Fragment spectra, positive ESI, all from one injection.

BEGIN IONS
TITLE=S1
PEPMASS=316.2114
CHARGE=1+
62.061 59 C2H8NO+
81.070 75 C6H9+
84.081 31
88.076 66 C4H10NO+
95.049 26
99.044 29
102.091 999 C5H12NO+
103.095 49
115.039 33
123.117 235 C9H15+ (loss of C7H15NO5)
128.107 35
143.095 51
149.060 148 C9H9O2+ (loss of C7H21NO3)
316.212 414 C16H30NO5+ precursor
END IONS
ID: Ion C16H30NO5+, likely [M+H]+ of C16H29NO5; structure open. (p = 0.87). Retention time: 101 s.
Structure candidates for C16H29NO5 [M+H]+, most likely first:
0.11 COC(=O)CCC(=O)OCCN1C(C)(C)CC(O)CC1(C)C
0.03 CC1(C)CC(OC(=O)CCCC(=O)O)CC(C)(C)N1CCO (in silico)
0.03 COC(=O)CCC(=O)OC1CC(C)(C)N(CCO)C(C)(C)C1 (in silico)
0.83 none of these

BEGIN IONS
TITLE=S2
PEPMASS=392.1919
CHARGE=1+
85.029 40 C4H5O2+
107.049 96 C7H7O+
135.081 66 C9H11O+
149.024 65 C8H5O3+
163.076 369 C10H11O2+
164.079 37
167.071 641 C9H11O3+
168.074 70
181.086 22
195.102 351 C11H15O3+ (loss of C6H15NO6)
196.105 40
213.112 999 C11H17O4+ (loss of C6H13NO5)
214.116 141
END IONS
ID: Tentatively Dihydrosyringin, COc1cc(CCCO)cc(OC)c1OC1OC(CO)C(O)C(O)C1O or a related isomer (C17H26O9, [M+NH4]+). Likely class: Organooxygen compounds. (p = 0.62). Retention time: 97 s.
Structure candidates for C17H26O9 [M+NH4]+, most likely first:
0.62 Dihydrosyringin, COc1cc(CCCO)cc(OC)c1OC1OC(CO)C(O)C(O)C1O
0.38 none of these

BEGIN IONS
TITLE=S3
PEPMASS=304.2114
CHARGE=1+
97.065 235 C6H9O+
99.044 385 C5H7O2+
123.044 275 C7H7O2+ (loss of C8H23NO3)
137.060 895 C8H9O2+ (loss of C7H21NO3)
139.039 833 C7H7O3+ (loss of C8H23NO2)
151.039 999 C8H7O3+ (loss of C7H23NO2)
155.034 231 C7H7O4+ (loss of C8H23NO)
179.070 853
205.123 276 C13H17O2+ (loss of C2H13NO3)
223.133 473 C13H19O3+ (loss of C2H11NO2)
241.144 431 C13H21O4+ (loss of C2H9NO)
251.128 367
269.138 208
304.212 345 C15H30NO5+ precursor
END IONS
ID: Best ion formula, uncertain: C15H30NO5+. Another ion of the same compound would help confirm this. (p = 0.76). Retention time: 106 s.

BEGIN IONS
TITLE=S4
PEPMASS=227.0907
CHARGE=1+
109.065 94 C7H9O+ (loss of C4H6O4)
109.101 82 C8H13+ (loss of C3H2O5)
125.060 202 C7H9O2+ (loss of C4H6O3)
139.076 184 C8H11O2+ (loss of C3H4O3)
152.047 89
166.063 211 C9H10O3+•
167.071 999 C9H11O3+ (loss of C2H4O2)
168.074 107
178.063 598 C10H10O3+•
179.066 85
181.086 201 C10H13O3+ (loss of CH2O2)
195.065 195 C10H11O4+ (loss of CH4O)
209.081 411 C11H13O4+ (loss of H2O)
227.090 380 C11H15O5+ precursor
END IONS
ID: Ion C11H15O5+, likely [M+H]+ of C11H14O5; structure open. (p = 0.83). Retention time: 98 s.

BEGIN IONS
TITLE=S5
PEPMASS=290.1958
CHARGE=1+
97.065 279 C6H9O+ (loss of C8H19NO4)
99.044 372 C5H7O2+ (loss of C9H21NO3)
139.039 460 C7H7O3+ (loss of C7H21NO2)
141.091 269 C8H13O2+ (loss of C6H15NO3)
149.024 299
165.091 301
183.102 999
209.117 379 C12H17O3+ (loss of C2H11NO2)
215.072 314
227.128 284 C12H19O4+ (loss of C2H9NO)
237.113 584
243.065 548
255.123 409
290.197 808 C14H28NO5+ precursor
END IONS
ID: Best ion formula, uncertain: C14H28NO5+. A better scan would help confirm this. (p = 0.74). Retention time: 105 s.

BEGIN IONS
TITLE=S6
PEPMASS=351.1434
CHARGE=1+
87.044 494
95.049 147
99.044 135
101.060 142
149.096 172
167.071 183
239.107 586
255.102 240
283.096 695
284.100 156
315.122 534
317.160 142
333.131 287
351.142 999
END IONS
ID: Precursor loses 2 H2O to 315.122. Low-mass fragments fit 149.096 C10H13O+, 101.060 C5H9O2+, 99.044 C5H7O2+, 95.049 C6H7O+, 87.044 C4H7O2+. Retention time: 104 s.

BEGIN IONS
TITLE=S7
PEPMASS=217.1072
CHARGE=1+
69.070 423 C5H9+ (loss of C5H8O5)
95.049 150 C6H7O+ (loss of C4H10O4)
97.065 258 C6H9O+ (loss of C4H8O4)
99.044 454 C5H7O2+ (loss of C5H10O3)
123.081 153 C8H11O+ (loss of C2H6O4)
125.060 176 C7H9O2+ (loss of C3H8O3)
143.070 982 C7H11O3+ (loss of C3H6O2)
153.091 155 C9H13O2+ (loss of CH2O2 + H2O)
161.081 230 C7H13O4+ (loss of C3H4O)
165.091 292
181.086 749 C10H13O3+ (loss of 2 H2O)
183.102 999
199.097 286 C10H15O4+ (loss of H2O)
217.107 431 C10H17O5+ precursor
END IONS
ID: The ion is C10H17O5+. (p = 0.97). Retention time: 98 s.

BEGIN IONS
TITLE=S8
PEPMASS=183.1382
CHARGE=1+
71.050 505 C4H7O+ (loss of C7H12O)
81.070 535 C6H9+ (loss of C5H10O2)
93.070 460 C7H9+ (loss of C4H10O2)
95.086 489 C7H11+ (loss of C4H8O2)
97.065 996 C6H9O+ (loss of C5H10O)
99.044 397 C5H7O2+ (loss of C6H12)
99.081 820 C6H11O+ (loss of C5H8O)
113.964 999
119.086 378 C9H11+ (loss of C2H8O2)
123.081 612 C8H11O+ (loss of C3H8O)
125.060 479 C7H9O2+ (loss of C4H10)
131.974 404
137.096 680 C9H13O+ (loss of C2H6O)
165.091 694
END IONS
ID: Ion C11H19O2+, likely [M+H]+ of C11H18O2; structure open. (p = 0.74). Retention time: 105 s.

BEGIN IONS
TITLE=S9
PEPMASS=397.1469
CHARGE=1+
140.068 17
167.071 709 C9H11O3+
185.043 50 C6H10NaO5+
191.070 29 C11H11O3+
234.087 123 C11H15NaO4+•
235.094 129 C11H16NaO4+ (loss of C6H10O5)
236.098 18
313.107 34
333.133 16
345.134 50
397.147 999 C17H26NaO9+ precursor
END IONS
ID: Tentatively Dihydrosyringin, COc1cc(CCCO)cc(OC)c1OC1OC(CO)C(O)C(O)C1O or a related isomer (C17H26O9, [M+Na]+). (p = 0.51). Retention time: 97 s.
Structure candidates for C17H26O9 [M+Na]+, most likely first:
0.41 Dihydrosyringin, COc1cc(CCCO)cc(OC)c1OC1OC(CO)C(O)C(O)C1O
0.59 none of these

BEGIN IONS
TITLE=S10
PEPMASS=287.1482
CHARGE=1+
107.049 303 C7H7O+ (loss of C7H16O5)
135.081 166 C9H11O+ (loss of C5H12O5)
163.076 514
164.079 60
167.071 999 C9H11O3+ (loss of C5H12O3)
168.074 111
193.086 117 C11H13O3+ (loss of C3H10O3)
195.102 404 C11H15O3+ (loss of C3H8O3)
207.138 56 C13H19O2+ (loss of CH4O4)
211.097 72 C11H15O4+ (loss of C3H8O2)
213.112 366 C11H17O4+ (loss of C3H6O2)
235.097 64 C13H15O4+ (loss of CH8O2)
253.107 124 C13H17O5+ (loss of CH6O)
271.118 53 C13H19O6+ (loss of CH4)
END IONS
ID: Ion C14H23O6+, likely [M+H]+ of C14H22O6; structure open. (p = 0.86). Retention time: 106 s.
Structure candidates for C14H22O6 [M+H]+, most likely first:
0.14 COc1cc(CCCO)cc(OC)c1OC(CO)CO
0.86 none of these

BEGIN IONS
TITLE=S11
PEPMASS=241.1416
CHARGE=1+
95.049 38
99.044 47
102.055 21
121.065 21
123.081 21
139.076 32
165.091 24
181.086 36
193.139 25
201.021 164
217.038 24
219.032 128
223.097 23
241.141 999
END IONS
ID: Best ion formula, uncertain: C11H22NaO4+. Another ion of the same compound would help confirm this. Retention time: 95 s.

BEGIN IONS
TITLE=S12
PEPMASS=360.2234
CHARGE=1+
73.029 74 C3H5O2+
87.044 999 C4H7O2+
88.048 46
89.060 97 C4H9O2+
113.060 76 C6H9O2+
116.107 58
131.070 253 C6H11O3+
159.065 41 C7H11O4+
175.097 58 C8H15O4+ (loss of C6H19NO5)
181.050 496 C9H9O4+ (loss of C5H25NO5)
208.097 55
216.123 160
219.123 104
307.176 39
END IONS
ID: Best ion formula, uncertain: C14H34NO9+. (p = 0.58). Retention time: 95 s.

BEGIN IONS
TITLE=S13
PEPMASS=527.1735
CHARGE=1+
102.092 130
140.068 527
185.082 153 C9H13O4+
220.071 139 C10H13NaO4+•
221.078 100 C10H14NaO4+
267.121 485 C12H20NaO5+
269.136 168 C12H22NaO5+
281.135 196 C13H22NaO5+
283.115 178 C12H20NaO6+
283.151 658 C13H24NaO5+
317.139 134 C18H21O5+
329.084 129 C12H18NaO9+ (loss of C10H14O4)
465.174 119 C21H30NaO10+ (loss of CH2O3)
527.174 999 C22H32NaO13+ precursor
END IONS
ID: Best ion formula, uncertain: C22H32NaO13+. (p = 0.67). Retention time: 105 s.

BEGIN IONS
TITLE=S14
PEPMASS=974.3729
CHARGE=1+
115.039 90 C5H7O3+
133.050 69 C5H9O4+
153.055 72 C8H9O3+
185.081 999 C9H13O4+
186.084 77
194.058 63
197.081 56 C10H13O4+
209.081 221 C11H13O4+
227.092 169 C11H15O5+
251.091 51 C13H15O5+
263.091 52 C14H15O5+
281.102 180 C14H17O6+
299.112 49 C14H19O7+
317.123 47 C14H21O8+
END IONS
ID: Best ion formula, uncertain: C40H64NO26+. (p = 0.67). Retention time: 99 s.

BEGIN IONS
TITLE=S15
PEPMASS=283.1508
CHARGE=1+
89.060 24 C4H9O2+ (loss of C9H15NaO3)
95.049 7 C6H7O+ (loss of C7H17NaO4)
97.065 6 C6H9O+ (loss of C7H15NaO4)
99.044 11 C5H7O2+ (loss of C8H17NaO3)
123.080 6 C8H11O+ (loss of C5H13NaO4)
125.060 7 C7H9O2+ (loss of C6H15NaO3)
133.086 11 C6H13O3+ (loss of C7H11NaO2)
187.112 7 C13H15O+ (loss of H9NaO4)
201.127 6
225.110 37 C10H18NaO4+ (loss of C3H6O)
247.134 8
265.105 12
265.141 28 C13H22NaO4+ (loss of H2O)
283.151 999 C13H24NaO5+ precursor
END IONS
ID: Ion C13H24NaO5+, likely [M+Na]+ of C13H24O5; structure open. (p = 0.90). Retention time: 93 s.

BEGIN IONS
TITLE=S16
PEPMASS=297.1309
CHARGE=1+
87.044 90 C4H7O2+
89.060 64 C4H9O2+
95.049 56 C6H7O+
95.086 56 C7H11+
99.044 78 C5H7O2+ (loss of C8H15NaO4)
103.039 162 C4H7O3+ (loss of C9H15NaO3)
109.065 67 C7H9O+ (loss of C6H13NaO5)
124.040 44
151.039 75 C8H7O3+ (loss of C5H15NaO3)
155.032 81 C5H8NaO4+ (loss of C8H14O2)
165.090 56 C8H14NaO2+ (loss of C5H8O4)
181.085 47
250.144 48
297.131 999 C13H22NaO6+ precursor
END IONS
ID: Best ion formula, uncertain: C13H22NaO6+. (p = 0.56). Retention time: 104 s.

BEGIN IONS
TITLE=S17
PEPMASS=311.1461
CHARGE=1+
59.050 48 C3H7O+
71.050 57 C4H7O+
83.049 195 C5H7O+
87.044 80 C4H7O2+
89.060 44 C4H9O2+
99.044 30 C5H7O2+
101.060 165 C5H9O2+
127.076 32 C7H11O2+ (loss of C7H13NaO4)
141.091 73 C8H13O2+ (loss of C6H11NaO4)
159.102 34 C8H15O3+ (loss of C6H9NaO3)
197.081 38 C10H13O4+ (loss of C4H11NaO2)
221.081 66
293.136 69 C14H22NaO5+ (loss of H2O)
311.146 999 C14H24NaO6+ precursor
END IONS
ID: Best ion formula, uncertain: C14H24NaO6+. A better scan would help confirm this. (p = 0.72). Retention time: 94 s.

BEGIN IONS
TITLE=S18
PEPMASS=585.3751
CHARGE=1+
81.070 48 C6H9+
84.081 130 C5H10N+
102.091 999 C5H12NO+
103.095 45
123.117 148 C9H15+
128.107 49 C7H14NO+
145.050 37
166.159 27
184.170 39
202.108 284 C9H16NO4+
284.185 112 C15H26NO4+
385.270 54 C20H37N2O5+
402.213 26
585.375 235 C30H53N2O9+ precursor
END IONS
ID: Best ion formula, uncertain: C30H53N2O9+. (p = 0.69). Retention time: 102 s.
Structure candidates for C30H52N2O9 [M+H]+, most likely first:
0.10 CC1(C)CC(OC(=O)CCC(=O)OC2CC(C)(C)N(CCOC(=O)CCC(=O)O)C(C)(C)C2)CC(C)(C)N1CCO (in silico)
0.90 none of these

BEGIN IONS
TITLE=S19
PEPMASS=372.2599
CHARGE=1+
87.044 46 C4H7O2+
89.060 999 C4H9O2+
90.063 34
103.039 87 C4H7O3+
133.086 874 C6H13O3+
134.089 55
145.086 66 C7H13O3+
146.090 55
177.112 223 C8H17O4+ (loss of C8H21NO4)
239.149 48 C10H23O6+ (loss of C6H15NO2)
283.176 56 C12H27O7+ (loss of C4H11NO)
327.202 678 C14H31O8+ (loss of C2H7N)
328.205 121
372.260 79 C16H38NO8+ precursor
END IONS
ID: Ion C16H38NO8+, likely [M+NH4]+ of C16H34O8; structure open. Likely class: Organooxygen compounds. (p = 0.87). Retention time: 101 s.
Structure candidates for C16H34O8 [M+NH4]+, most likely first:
0.30 CCOCCOCCOCCOCCOCCOCCOCCO
0.05 CCC(O)COCCOCCOCCOCCOCCOCCO
0.65 none of these

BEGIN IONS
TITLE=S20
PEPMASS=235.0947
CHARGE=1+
79.055 131 C6H7+ (loss of C5H9NaO4)
81.070 119 C6H9+ (loss of C5H7NaO4)
102.091 274
107.086 200 C8H11+ (loss of C3H5NaO4)
123.117 110 C9H15+ (loss of C2HNaO4)
125.096 141 C8H13O+ (loss of C3H3NaO3)
135.081 202 C9H11O+ (loss of C2H5NaO3)
153.091 376 C9H13O2+ (loss of C2H3NaO2)
157.086 120 C8H13O3+ (loss of C3H3NaO)
171.102 126 C9H15O3+ (loss of C2HNaO)
181.086 119 C10H13O3+ (loss of CH3NaO)
199.097 167 C10H15O4+ (loss of CHNa)
201.113 118
235.094 999 C11H16NaO4+ precursor
END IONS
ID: Ion C11H16NaO4+, likely [M+Na]+ of C11H16O4; structure open. (p = 0.79). Retention time: 93 s.

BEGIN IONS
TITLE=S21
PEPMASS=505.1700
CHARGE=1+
84.045 86
123.045 102 C7H7O2+
137.060 97 C8H9O2+
140.068 591
181.050 144 C9H9O4+
183.065 78 C9H11O4+
185.082 120 C9H13O4+
203.053 999 C6H12NaO6+
246.196 65
285.166 129
286.171 117
440.243 67
490.389 72
505.169 382 C23H30NaO11+ precursor
END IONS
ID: [M+Na]+ of C23H30O11; probably Hovetrichoside A, COc1cc(C(CO)C(OC2OC(CO)C(O)C(O)C2O)c2ccc(O)c(OC)c2)ccc1O or a near isomer. (p = 0.72). Retention time: 94 s.
Structure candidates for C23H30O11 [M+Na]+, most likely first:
0.28 Hovetrichoside A, COc1cc(C(CO)C(OC2OC(CO)C(O)C(O)C2O)c2ccc(O)c(OC)c2)ccc1O
0.72 none of these

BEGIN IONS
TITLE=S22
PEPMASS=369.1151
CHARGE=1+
59.050 35
71.050 122 C4H7O+
81.070 31
83.049 125 C5H7O+
87.044 47 C4H7O2+
113.060 43 C6H9O2+
127.076 206 C7H11O2+
131.070 97 C6H11O3+
137.060 111 C8H9O2+
140.068 50
145.086 999 C7H13O3+
167.071 132 C9H11O3+
191.092 97 C8H15O5+ (loss of C7H7NaO4)
369.114 36 C15H22NaO9+ precursor
END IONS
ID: Ion C15H22NaO9+, likely [M+Na]+ of C15H22O9; structure open. A better scan would help confirm this. (p = 0.70). Retention time: 96 s.

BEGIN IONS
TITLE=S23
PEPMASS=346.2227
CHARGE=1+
95.049 183 C6H7O+
99.044 366 C5H7O2+
109.065 165 C7H9O+
121.101 390 C9H13+
123.044 207 C7H7O2+
125.060 177 C7H9O2+
137.060 368 C8H9O2+
183.102 247 C10H15O3+ (loss of C7H17NO3)
211.076 168
244.078 180
247.133 249 C15H19O3+ (loss of C2H13NO3)
265.143 999 C15H21O4+ (loss of C2H11NO2)
266.147 181
283.154 886 C15H23O5+ (loss of C2H9NO)
END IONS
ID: Best ion formula, uncertain: C17H32NO6+. (p = 0.59). Retention time: 106 s.

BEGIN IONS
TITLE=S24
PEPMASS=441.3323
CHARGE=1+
58.066 88 C3H8N+
81.070 24
84.081 44 C5H10N+
102.091 999 C5H12NO+
103.095 50
123.117 85 C9H15+
128.107 39
140.068 125
140.143 114 C9H18N+
167.071 38
184.170 31
258.170 37
441.333 544 C24H45N2O5+ precursor
END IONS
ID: Ion C24H45N2O5+, likely [M+H]+ of C24H44N2O5; structure open. A better scan would help confirm this. (p = 0.83). Retention time: 92 s.
Structure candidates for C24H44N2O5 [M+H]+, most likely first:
0.13 CC1(C)CC(OC(=O)CCC(=O)OC2CC(C)(C)N(CCO)C(C)(C)C2)CC(C)(C)N1 (in silico)
0.87 none of these

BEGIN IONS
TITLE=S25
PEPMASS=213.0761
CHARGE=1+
93.070 116 C7H9+ (loss of C3H4O5)
95.049 144 C6H7O+ (loss of C4H6O4)
95.086 143 C7H11+ (loss of C3H2O5)
107.049 432 C7H7O+ (loss of C3H6O4)
107.086 107 C8H11+ (loss of C2H2O5)
135.044 169 C8H7O2+ (loss of C2H6O3)
135.081 268 C9H11O+ (loss of CH2O4)
140.047 684 C7H8O3+•
153.091 184
155.071 999 C8H11O3+ (loss of C2H2O2)
163.039 714 C9H7O3+ (loss of CH6O2)
167.071 193 C9H11O3+ (loss of CH2O2)
195.102 152
213.076 141 C10H13O5+ precursor
END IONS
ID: Tentatively Danielone, COc1cc(C(=O)CO)cc(OC)c1O (C10H12O5, [M+H]+). (p = 0.65). Retention time: 94 s.
Structure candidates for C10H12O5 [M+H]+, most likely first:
0.65 Danielone, COc1cc(C(=O)CO)cc(OC)c1O
0.35 none of these

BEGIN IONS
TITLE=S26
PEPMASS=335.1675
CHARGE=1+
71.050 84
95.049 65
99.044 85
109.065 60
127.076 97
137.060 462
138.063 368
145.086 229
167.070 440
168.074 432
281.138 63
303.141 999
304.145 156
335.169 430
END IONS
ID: Precursor loses CH4O to 303.141. Low-mass fragments fit 145.086 C7H13O3+, 127.076 C7H11O2+, 109.065 C7H9O+, 99.044 C5H7O2+, 95.049 C6H7O+, 71.050 C4H7O+. Retention time: 96 s.

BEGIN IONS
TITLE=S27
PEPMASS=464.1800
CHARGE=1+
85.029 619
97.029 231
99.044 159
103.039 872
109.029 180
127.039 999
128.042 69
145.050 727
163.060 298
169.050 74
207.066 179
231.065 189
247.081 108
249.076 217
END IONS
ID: Candidate ion formulas, none certain: C23H27N3NaO6+ 0.16. Low-mass fragments fit 127.039 C6H7O3+, 109.029 C6H5O2+, 103.039 C4H7O3+, 99.044 C5H7O2+, 97.029 C5H5O2+, 85.029 C4H5O2+. Retention time: 96 s.

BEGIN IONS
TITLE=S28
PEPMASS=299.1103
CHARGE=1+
87.044 203 C4H7O2+
89.060 59 C4H9O2+
95.049 46 C6H7O+
99.044 48 C5H7O2+
109.065 35 C7H9O+ (loss of C5H11NaO6)
123.042 35 C5H8NaO2+ (loss of C7H12O5)
133.086 32 C6H13O3+ (loss of C6H7NaO4)
167.071 44 C9H11O3+ (loss of C3H9NaO4)
169.050 65 C8H9O4+ (loss of C4H11NaO3)
170.058 59 C8H10O4+•
175.097 33 C8H15O4+ (loss of C4H5NaO3)
263.091 38
281.136 108
299.110 999 C12H20NaO7+ precursor
END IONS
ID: Best ion formula, uncertain: C12H20NaO7+. This spectrum alone may not be enough to confirm it. (p = 0.62). Retention time: 95 s.
Structure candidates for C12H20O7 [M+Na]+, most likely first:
0.44 Triethyl citrate, CCOC(=O)CC(O)(CC(=O)OCC)C(=O)OCC
0.56 none of these

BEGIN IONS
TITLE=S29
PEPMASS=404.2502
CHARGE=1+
85.029 379 C4H5O2+
87.044 999 C4H7O2+
89.060 171 C4H9O2+
113.060 99 C6H9O2+
123.117 617 C9H15+
124.120 63
131.070 141 C6H11O3+
133.086 106 C6H13O3+
147.117 76 C11H15+
175.097 88 C8H15O4+
189.128 130 C13H17O+
207.138 360 C13H19O2+ (loss of C3H19NO8)
208.142 58
225.149 76 C13H21O3+ (loss of C3H17NO7)
END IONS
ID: Best ion formula, uncertain: C16H38NO10+. Another ion of the same compound would help confirm this. (p = 0.54). Retention time: 102 s.

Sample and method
Organism or sample type: Homo sapiens
Instrument: Q Exactive
Run details: method: C18 reverse phase, positive ESI, Q Exactive; material: arm skin swab; extract: ethanol-water (9:1); time: day 2
Keywords: SEED, untargeted metabolomics, fecal
